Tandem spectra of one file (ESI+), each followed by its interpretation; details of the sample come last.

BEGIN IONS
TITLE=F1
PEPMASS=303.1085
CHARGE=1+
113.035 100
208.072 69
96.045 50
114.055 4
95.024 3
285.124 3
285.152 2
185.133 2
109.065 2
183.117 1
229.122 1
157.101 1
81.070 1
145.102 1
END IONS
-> Formula candidates: C14H15N4O4+ (76% of fragment height). Top candidate: [M+H]+ of C14H14N4O4. Assuming C14H15N4O4+: main product ions: 208.072 C9H10N3O3+, 114.055 C5H8NO2+, 113.035 C4H5N2O2+, 96.045 C5H6NO+. Retention time: 135 s.

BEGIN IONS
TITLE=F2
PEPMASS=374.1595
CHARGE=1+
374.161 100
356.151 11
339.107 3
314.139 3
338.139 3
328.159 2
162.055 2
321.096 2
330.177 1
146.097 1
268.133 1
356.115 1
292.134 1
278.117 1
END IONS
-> Ion C20H24NO6+, likely [M+H]+ of C20H23NO6; structure open. Retention time: 153 s.
Annotated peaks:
  374.161 precursor
  356.151 C20H22NO5+ (H2O lost)
  338.139 C20H20NO4+ (2 H2O lost)
  314.139 C18H20NO4+ (C2H4O2 lost)
  292.134 C19H18NO2+ (CH6O4 lost)
  278.117 C18H16NO2+ (C2H8O4 lost)
  268.133 C17H18NO2+ (C3H6O4 lost)
  162.055 C9H8NO2+
  146.097 C10H12N+

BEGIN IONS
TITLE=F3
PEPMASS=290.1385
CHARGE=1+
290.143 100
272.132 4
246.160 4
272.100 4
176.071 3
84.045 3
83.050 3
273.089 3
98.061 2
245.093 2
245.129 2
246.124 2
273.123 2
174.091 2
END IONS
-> Small ions: 98.061 C5H8NO+, 84.045 C4H6NO+, 83.050 C5H7O+. Commonly read as 84.045 (glutamate or glutamine fragment), though other structures fit. Retention time: 167 s.

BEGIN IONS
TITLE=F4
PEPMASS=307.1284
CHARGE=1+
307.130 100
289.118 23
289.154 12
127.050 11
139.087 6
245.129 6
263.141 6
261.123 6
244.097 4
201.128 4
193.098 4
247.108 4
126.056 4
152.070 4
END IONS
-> Ion C15H19N2O5+, likely [M+H]+ of C15H18N2O5; structure open. Retention time: 170 s.
Annotated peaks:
  307.130 precursor
  289.118 C15H17N2O4+ (H2O lost)
  247.108 C13H15N2O3+ (C2H4O2 lost)
  245.129 C14H17N2O2+ (CH2O3 lost)
  244.097 C14H14NO3+ (CH5NO2 lost)
  201.128 C14H17O+ (CH2N2O4 lost)
  193.098 C10H13N2O2+ (C5H6O3 lost)
  152.070 C8H10NO2+ (C7H9NO3 lost)
  139.087 C7H11N2O+ (C8H8O4 lost)
  127.050 C5H7N2O2+ (C10H12O3 lost)
  126.056 C6H8NO2+ (C9H11NO3 lost)

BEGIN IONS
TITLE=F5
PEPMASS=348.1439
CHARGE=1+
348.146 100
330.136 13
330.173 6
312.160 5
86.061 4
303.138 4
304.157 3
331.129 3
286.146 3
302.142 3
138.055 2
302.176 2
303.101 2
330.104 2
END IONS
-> Ion formula probably C18H22NO6+. Retention time: 172 s.

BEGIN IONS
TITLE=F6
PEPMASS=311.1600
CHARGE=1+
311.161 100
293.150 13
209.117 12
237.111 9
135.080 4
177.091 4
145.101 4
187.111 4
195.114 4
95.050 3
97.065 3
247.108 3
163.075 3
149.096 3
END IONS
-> Ion C15H23N2O5+, likely [M+H]+ of C15H22N2O5; structure open. Retention time: 174 s.
Annotated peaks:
  311.161 precursor
  293.150 C15H21N2O4+ (H2O lost)
  247.108 C13H15N2O3+ (C2H8O2 lost)
  195.114 C10H15N2O2+ (C5H8O3 lost)
  187.111 C13H15O+ (C2H8N2O4 lost)
  177.091 C11H13O2+ (C4H10N2O3 lost)
  163.075 C10H11O2+ (C5H12N2O3 lost)
  149.096 C10H13O+ (C5H10N2O4 lost)
  145.101 C11H13+ (C4H10N2O5 lost)
  97.065 C6H9O+
  95.050 C6H7O+

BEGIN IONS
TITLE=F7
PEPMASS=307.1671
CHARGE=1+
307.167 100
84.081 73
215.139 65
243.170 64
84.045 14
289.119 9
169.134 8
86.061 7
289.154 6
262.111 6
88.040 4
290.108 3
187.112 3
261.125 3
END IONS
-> Formula candidates: C13H27N2O4S+ (72% of fragment height). Top candidate: [M+H]+ of C13H26N2O4S. Assuming C13H27N2O4S+: fragment formulas: 262.111 C11H20NO4S+, 243.170 C12H23N2O3+, 215.139 C10H19N2O3+, 169.134 C9H17N2O+, 88.040 C3H6NO2+, 86.061 C4H8NO+, 84.081 C5H10N+, 84.045 C4H6NO+. Retention time: 180 s.

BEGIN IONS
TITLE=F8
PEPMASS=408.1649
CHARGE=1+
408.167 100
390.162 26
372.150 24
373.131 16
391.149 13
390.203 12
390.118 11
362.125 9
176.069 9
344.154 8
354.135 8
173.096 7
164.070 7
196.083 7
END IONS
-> Ion formula probably C20H26NO8+. Another ion of the same compound would help confirm this. Retention time: 189 s.

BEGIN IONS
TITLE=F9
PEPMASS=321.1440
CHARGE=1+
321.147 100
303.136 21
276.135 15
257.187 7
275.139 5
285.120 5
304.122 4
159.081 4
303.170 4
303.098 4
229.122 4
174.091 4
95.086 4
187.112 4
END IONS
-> Ion formula probably C16H21N2O5+. Retention time: 191 s.
Annotated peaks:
  321.147 precursor
  275.139 C15H19N2O3+ (CH2O2 lost)
  229.122 C15H17O2+ (CH4N2O3 lost)
  187.112 C13H15O+ (C3H6N2O4 lost)
  174.091 C11H12NO+ (C5H9NO4 lost)
  159.081 C11H11O+ (C5H10N2O4 lost)
  95.086 C7H11+

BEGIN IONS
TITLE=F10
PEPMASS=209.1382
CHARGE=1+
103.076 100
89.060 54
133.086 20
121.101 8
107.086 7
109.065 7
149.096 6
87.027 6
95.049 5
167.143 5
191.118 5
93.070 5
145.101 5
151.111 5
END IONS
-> Formula candidates: C9H21O5+ (63% of fragment height). Top candidate: [M+H]+ of C9H20O5. Assuming C9H21O5+: fragment formulas: 109.065 C7H9O+, 107.086 C8H11+, 103.076 C5H11O2+, 95.049 C6H7O+, 93.070 C7H9+, 89.060 C4H9O2+. Retention time: 192 s.

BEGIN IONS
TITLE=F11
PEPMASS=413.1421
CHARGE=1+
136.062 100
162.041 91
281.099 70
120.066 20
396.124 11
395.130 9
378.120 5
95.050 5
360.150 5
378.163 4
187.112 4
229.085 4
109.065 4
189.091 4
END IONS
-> [M+H]+ of C15H20N6O8, probably N6-Threonylcarbamoyladenosine, CC(O)C(NC(=O)Nc1ncnc2c1ncn2C1OC(CO)C(O)C1O)C(=O)O. Retention time: 196 s.
Structure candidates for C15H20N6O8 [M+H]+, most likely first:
  N6-Threonylcarbamoyladenosine, CC(O)C(NC(=O)Nc1ncnc2c1ncn2C1OC(CO)C(O)C1O)C(=O)O: 0.73
  none of these: 0.27
Annotated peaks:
  162.041 C6H4N5O+
  136.062 C5H6N5+ protonated adenine
  120.066 C4H10NO3+ (piece *NC(C(=O)O)C(C)O)
  95.050 C6H7O+

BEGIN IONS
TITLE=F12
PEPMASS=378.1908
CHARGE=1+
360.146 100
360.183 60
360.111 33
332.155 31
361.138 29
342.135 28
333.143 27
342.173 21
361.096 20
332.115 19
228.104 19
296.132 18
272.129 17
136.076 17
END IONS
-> Small ions: 136.076 C8H10NO+. Commonly read as 136.076 (tyrosine immonium), though other structures fit. Retention time: 201 s.

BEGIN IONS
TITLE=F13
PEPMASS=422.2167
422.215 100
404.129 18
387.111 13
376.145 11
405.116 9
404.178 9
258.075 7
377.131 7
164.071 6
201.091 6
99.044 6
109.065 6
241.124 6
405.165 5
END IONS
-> Small ions: 109.065 C7H9O+, 99.044 C5H7O2+. Retention time: 201 s.

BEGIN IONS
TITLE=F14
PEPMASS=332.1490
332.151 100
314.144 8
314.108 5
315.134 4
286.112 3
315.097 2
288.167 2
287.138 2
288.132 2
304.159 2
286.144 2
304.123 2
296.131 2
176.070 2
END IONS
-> Ion C18H22NO5+, likely [M+H]+ of C18H21NO5; structure open. Retention time: 205 s.

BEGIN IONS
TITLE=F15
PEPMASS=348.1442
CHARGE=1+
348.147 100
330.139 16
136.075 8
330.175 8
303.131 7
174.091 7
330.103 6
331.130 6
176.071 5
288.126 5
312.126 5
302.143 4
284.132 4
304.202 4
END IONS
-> Ion formula probably C18H22NO6+. Retention time: 206 s.

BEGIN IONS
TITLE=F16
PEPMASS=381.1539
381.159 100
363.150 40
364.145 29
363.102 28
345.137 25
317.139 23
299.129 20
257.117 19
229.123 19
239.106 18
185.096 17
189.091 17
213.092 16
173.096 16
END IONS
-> Precursor loses CH2O2 + H2O to 317.139. Retention time: 211 s.

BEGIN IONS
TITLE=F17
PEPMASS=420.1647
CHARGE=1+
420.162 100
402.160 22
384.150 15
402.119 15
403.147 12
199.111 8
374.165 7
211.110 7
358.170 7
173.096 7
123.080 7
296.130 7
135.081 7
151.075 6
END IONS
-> Small ions: 123.080 C8H11O+. Retention time: 211 s.

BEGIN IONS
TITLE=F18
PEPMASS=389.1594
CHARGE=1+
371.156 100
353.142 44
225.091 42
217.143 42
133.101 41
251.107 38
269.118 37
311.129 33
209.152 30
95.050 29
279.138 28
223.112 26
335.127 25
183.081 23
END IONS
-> Small ions: 95.050 C6H7O+. Retention time: 213 s.

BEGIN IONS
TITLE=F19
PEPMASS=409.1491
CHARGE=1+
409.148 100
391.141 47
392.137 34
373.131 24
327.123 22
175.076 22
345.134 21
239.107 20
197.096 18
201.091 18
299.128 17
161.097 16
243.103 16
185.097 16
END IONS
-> Ion formula C20H25O9+; adduct and structure open. Retention time: 214 s.
Annotated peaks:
  409.148 precursor
  345.134 C19H21O6+ (CH2O2 + H2O lost)
  327.123 C19H19O5+ (CH6O4 lost)
  299.128 C18H19O4+ (C2H6O5 lost)
  243.103 C15H15O3+ (C5H10O6 lost)
  239.107 C16H15O2+ (C4H10O7 lost)
  201.091 C13H13O2+
  197.096 C14H13O+
  185.097 C13H13O+
  175.076 C11H11O2+

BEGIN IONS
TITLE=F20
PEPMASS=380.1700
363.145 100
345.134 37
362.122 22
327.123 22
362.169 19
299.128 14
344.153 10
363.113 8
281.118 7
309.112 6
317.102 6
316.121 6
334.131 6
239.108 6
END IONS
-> Precursor loses NH3 to 363.145, H2O + NH3 to 345.134. Formula candidates: C19H26NO7+ (61% of fragment height). Assuming C19H26NO7+: assigned ions: 363.145 C19H23O7+, 345.134 C19H21O6+, 327.123 C19H19O5+, 317.102 C17H17O6+, 309.112 C19H17O4+, 299.128 C18H19O4+, 281.118 C18H17O3+, 239.108 C16H15O2+. Retention time: 221 s.

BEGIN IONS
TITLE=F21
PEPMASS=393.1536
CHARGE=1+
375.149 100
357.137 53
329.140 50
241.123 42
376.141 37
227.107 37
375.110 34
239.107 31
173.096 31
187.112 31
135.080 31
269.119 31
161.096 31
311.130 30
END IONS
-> Unassigned. Retention time: 221 s.

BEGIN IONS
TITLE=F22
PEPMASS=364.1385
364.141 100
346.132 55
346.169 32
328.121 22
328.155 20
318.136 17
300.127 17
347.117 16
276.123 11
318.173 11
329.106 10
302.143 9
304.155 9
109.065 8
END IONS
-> Ion formula probably C18H22NO7+. Retention time: 221 s.

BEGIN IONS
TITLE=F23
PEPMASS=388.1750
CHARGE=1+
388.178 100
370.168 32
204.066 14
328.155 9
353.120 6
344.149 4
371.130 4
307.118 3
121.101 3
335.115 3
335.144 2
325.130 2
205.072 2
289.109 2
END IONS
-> Ion formula probably C21H26NO6+. Retention time: 227 s.

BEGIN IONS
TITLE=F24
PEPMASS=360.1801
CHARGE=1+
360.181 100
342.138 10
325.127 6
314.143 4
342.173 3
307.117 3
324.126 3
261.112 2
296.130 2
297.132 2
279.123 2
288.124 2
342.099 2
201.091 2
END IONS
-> Ion formula probably C20H26NO5+. Retention time: 227 s.

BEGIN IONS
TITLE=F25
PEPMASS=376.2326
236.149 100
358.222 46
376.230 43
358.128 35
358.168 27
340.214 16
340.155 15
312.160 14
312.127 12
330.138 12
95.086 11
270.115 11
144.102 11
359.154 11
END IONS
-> Small ions: 144.102 C7H14NO2+, 95.086 C7H11+. Retention time: 231 s.

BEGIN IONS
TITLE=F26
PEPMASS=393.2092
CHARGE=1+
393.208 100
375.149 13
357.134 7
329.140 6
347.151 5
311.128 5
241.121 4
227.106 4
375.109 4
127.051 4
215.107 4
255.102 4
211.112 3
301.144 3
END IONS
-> Ion formula probably C16H34NaO9+. Another ion of the same compound would help confirm this. Retention time: 232 s.

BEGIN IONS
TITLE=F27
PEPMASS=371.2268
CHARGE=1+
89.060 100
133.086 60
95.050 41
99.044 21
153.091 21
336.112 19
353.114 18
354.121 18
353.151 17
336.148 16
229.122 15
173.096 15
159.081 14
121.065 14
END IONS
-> Ion formula probably C16H35O9+. Retention time: 232 s.
Annotated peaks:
  173.096 C12H13O+ (C4H22O8 lost)
  159.081 C11H11O+
  153.091 C9H13O2+
  121.065 C8H9O+
  99.044 C5H7O2+
  95.050 C6H7O+
  89.060 C4H9O2+

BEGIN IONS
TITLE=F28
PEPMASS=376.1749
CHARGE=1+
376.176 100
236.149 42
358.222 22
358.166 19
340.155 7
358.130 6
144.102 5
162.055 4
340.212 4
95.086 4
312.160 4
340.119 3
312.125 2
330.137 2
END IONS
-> Ion formula C20H26NO6+; adduct and structure open. This scan alone may not settle the call. Retention time: 233 s.

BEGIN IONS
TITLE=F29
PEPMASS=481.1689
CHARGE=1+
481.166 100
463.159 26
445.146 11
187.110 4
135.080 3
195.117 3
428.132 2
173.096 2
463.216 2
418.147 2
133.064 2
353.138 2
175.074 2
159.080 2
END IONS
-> Precursor loses H2O to 463.159. Small ions: 159.080 C11H11O+. Formula candidates: C22H24F3N4O5+ (96% of fragment height). Retention time: 234 s.

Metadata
Source given for the study: environmental samples
MS platform: Q Exactive
Preparation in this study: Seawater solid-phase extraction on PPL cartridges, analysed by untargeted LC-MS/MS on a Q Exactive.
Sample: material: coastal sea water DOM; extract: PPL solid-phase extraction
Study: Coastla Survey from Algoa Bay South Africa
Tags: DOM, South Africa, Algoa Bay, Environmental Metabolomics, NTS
